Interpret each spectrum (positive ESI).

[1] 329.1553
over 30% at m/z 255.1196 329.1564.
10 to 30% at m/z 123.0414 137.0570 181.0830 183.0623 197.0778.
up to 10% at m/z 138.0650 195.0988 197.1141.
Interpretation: Precursor loses C5H8O4 to 197.1141. Formula candidates: C14H26NaO7+ 0.08. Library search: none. RT 4.3 min.

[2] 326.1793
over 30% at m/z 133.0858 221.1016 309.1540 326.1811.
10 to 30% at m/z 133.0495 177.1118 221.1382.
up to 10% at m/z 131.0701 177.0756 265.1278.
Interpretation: [M+NH4]+ of C13H24O8; best candidate, uncertain: 1,3,6,9,12,15,18-heptaoxacycloicosan-2-one, O=C1OCCOCCOCCOCCOCCOCCO1. Confidence 0.70. RT 3.9 min.
Chance of each structure for C13H24O8 [M+NH4]+: 0.70 1,3,6,9,12,15,18-heptaoxacycloicosan-2-one, O=C1OCCOCCOCCOCCOCCOCCO1; 0.05 1,4,7,10,13,16-hexaoxacyclooctadecane-2-carboxylic acid, O=C(O)C1COCCOCCOCCOCCOCCO1; 0.25 none of these
Fragment ions: m/z 326.1811 C13H28NO8+ precursor; m/z 309.1540 C13H25O8+ loss of NH3; m/z 221.1382 C10H21O5+ loss of C3H7NO3; m/z 221.1016 C9H17O6+ loss of C4H11NO2; m/z 177.1118 C8H17O4+ loss of C5H11NO4; m/z 177.0756 C7H13O5+ loss of C6H15NO3; m/z 133.0858 C6H13O3+ loss of C7H15NO5; m/z 133.0495 C5H9O4+ loss of C8H19NO4

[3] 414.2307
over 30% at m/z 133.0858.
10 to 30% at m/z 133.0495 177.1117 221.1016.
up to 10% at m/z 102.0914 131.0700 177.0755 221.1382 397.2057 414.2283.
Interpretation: No confident formula. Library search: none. RT 4.2 min.

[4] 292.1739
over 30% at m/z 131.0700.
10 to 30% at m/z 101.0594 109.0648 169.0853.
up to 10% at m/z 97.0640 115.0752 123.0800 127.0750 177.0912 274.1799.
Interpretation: Formula candidates: C13H26NO6+ 0.30. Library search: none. RT 4.1 min.

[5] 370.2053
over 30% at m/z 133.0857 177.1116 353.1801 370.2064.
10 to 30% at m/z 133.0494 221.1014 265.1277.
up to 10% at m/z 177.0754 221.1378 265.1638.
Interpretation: Precursor loses NH3 to 353.1801. Formula candidates: C15H32NO9+ 0.73. If right, neutral C15H28O9, [M+NH4]+. Assuming C15H32NO9+: main product ions: 353.1801 C15H29O9+, 265.1638 C12H25O6+, 265.1277 C11H21O7+, 221.1378 C10H21O5+, 221.1014 C9H17O6+, 177.1116 C8H17O4+, 177.0754 C7H13O5+, 133.0857 C6H13O3+, 133.0494 C5H9O4+. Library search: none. RT 4.1 min.

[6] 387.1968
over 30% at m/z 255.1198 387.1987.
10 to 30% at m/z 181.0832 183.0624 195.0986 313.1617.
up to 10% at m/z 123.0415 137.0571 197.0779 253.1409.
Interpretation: C17H32NaO8+; most likely C17H32O8 as [M+Na]+. No structure assigned. Confidence 0.86. RT 4.3 min.
Fragment ions: m/z 387.1987 C17H32NaO8+ precursor; m/z 313.1617 C14H26NaO6+ loss of C3H6O2; m/z 255.1198 C11H20NaO5+ loss of C6H12O3; m/z 253.1409 C12H22NaO4+ loss of C5H10O4; m/z 197.0779 C8H14NaO4+ loss of C9H18O4; m/z 195.0986 C9H16NaO3+ loss of C8H16O5; m/z 183.0624 C7H12NaO4+; m/z 181.0832 C8H14NaO3+; m/z 137.0571 C6H10NaO2+; m/z 123.0415 C5H8NaO2+

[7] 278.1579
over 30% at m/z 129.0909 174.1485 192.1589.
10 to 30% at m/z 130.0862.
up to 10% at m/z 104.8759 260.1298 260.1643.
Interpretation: Formula candidates: C12H24NO6+ 0.26. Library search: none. RT 3.9 min.

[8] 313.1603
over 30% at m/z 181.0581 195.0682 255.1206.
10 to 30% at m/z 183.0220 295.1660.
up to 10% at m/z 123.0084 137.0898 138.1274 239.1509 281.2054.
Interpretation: Best ion formula, uncertain: C14H26NaO6+. This scan alone may not settle the call. Some main peaks are unassigned, so the spectrum may be mixed. RT 3.9 min.

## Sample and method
Organism: Homo sapiens
Mass spectrometer: LTQ Orbitrap Velos
Study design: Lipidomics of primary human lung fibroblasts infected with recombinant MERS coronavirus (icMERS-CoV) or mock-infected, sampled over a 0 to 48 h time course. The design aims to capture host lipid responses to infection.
Sample: treatment: icMERS-CoV infection; method: lipidomics LC-MS/MS, HSST3 column, positive mode; material: primary lung fibroblasts; time: 48 h
Dataset: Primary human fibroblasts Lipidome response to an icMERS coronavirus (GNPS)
